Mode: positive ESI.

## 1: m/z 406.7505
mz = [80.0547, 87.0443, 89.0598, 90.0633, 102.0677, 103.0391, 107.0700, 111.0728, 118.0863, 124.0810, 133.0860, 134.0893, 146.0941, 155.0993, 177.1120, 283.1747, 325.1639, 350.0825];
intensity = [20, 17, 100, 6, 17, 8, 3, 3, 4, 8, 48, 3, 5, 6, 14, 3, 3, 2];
Fragments with one fitting formula: 133.0860 C6H13O3+, 89.0598 C4H9O2+, 87.0443 C4H7O2+. Commonly read as 133.0860 (polyethylene glycol unit), 89.0598 (polyethylene glycol unit), though other structures fit. No confident formula. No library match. RT 313 s.

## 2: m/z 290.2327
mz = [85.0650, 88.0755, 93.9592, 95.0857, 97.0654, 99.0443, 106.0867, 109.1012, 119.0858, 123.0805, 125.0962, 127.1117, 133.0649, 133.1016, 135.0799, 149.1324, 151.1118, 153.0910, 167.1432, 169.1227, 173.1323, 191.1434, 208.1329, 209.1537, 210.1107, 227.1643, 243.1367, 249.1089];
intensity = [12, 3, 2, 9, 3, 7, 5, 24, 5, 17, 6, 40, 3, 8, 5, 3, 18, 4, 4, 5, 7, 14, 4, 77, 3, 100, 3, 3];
Peaks explained: 227.1643 C13H23O3+, 209.1537 C13H21O2+, 151.1118 C10H15O+, 127.1117 C8H15O+, 123.0805 C8H11O+, 109.1012 C8H13+. Best ion formula, uncertain: C15H32NO4+. RT 292 s.

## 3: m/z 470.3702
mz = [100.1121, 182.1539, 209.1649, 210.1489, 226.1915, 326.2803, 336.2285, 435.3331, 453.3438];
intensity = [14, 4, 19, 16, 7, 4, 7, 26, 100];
Mass differences fit NH3 to 453.3438, H2O + NH3 to 435.3331. Fragment formulas: 453.3438 C24H45N4O4+, 435.3331 C24H43N4O3+, 209.1649 C12H21N2O+. Tentatively O=C1CCCCC(=O)NCCCCCCNC(=O)CCCCC(=O)NCCCCCCN1 (C24H44N4O4, [M+NH4]+). Likely class: Lactams. RT 280 s.
Chance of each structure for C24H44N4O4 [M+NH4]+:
  O=C1CCCCC(=O)NCCCCCCNC(=O)CCCCC(=O)NCCCCCCN1 0.68
  other 0.32

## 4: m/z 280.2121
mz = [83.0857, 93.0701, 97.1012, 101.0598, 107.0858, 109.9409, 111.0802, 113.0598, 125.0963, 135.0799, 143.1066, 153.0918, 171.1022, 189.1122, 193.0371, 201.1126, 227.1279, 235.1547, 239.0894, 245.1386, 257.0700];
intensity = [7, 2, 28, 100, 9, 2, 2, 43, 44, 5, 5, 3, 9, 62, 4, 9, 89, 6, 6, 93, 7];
Peaks explained: 125.0963 C8H13O+, 113.0598 C6H9O2+, 101.0598 C5H9O2+, 97.1012 C7H13+. Best ion formula, uncertain: C13H30NO5+. RT 302 s.

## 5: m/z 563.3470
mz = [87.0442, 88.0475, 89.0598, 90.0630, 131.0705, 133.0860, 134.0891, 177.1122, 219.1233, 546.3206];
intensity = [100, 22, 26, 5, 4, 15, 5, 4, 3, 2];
C24H52NO13+; most likely C24H48O13 as [M+NH4]+. No structure assigned. The selected precursor is its M+1 isotope peak. RT 306 s.

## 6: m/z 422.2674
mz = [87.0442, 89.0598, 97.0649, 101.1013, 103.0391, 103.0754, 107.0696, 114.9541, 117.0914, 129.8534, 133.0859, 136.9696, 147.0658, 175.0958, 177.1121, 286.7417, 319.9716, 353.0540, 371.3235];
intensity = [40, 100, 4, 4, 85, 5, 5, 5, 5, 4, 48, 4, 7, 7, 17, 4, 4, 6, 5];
Fragments with one fitting formula: 133.0859 C6H13O3+, 103.0391 C4H7O3+, 89.0598 C4H9O2+. Commonly read as 133.0859 (polyethylene glycol unit), 89.0598 (polyethylene glycol unit), though other structures fit. Ranked ion formulas (unconfirmed): C20H41NO6P+ (64% of fragment height). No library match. RT 311 s.

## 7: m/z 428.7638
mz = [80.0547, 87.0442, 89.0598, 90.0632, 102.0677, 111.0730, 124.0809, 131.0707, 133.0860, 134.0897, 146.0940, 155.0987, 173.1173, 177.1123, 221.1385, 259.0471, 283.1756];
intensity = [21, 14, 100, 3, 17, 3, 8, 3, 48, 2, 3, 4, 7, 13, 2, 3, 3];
Fragments with one fitting formula: 133.0860 C6H13O3+, 89.0598 C4H9O2+, 87.0442 C4H7O2+. Commonly read as 133.0860 (polyethylene glycol unit), 89.0598 (polyethylene glycol unit), though other structures fit. No confident formula. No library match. RT 319 s.

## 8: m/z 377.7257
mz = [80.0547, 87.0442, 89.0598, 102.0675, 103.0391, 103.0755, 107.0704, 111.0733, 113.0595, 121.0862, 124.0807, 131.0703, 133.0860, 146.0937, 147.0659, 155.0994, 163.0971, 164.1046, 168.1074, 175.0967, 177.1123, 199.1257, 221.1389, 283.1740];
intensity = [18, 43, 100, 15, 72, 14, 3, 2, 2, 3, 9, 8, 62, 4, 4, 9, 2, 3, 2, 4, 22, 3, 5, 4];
Fragments with one fitting formula: 133.0860 C6H13O3+, 103.0391 C4H7O3+, 89.0598 C4H9O2+. Commonly read as 133.0860 (polyethylene glycol unit), 89.0598 (polyethylene glycol unit), though other structures fit. No confident formula. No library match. RT 303 s.

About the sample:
Instrument: Q Exactive
Sample metadata: run type: blank
Title: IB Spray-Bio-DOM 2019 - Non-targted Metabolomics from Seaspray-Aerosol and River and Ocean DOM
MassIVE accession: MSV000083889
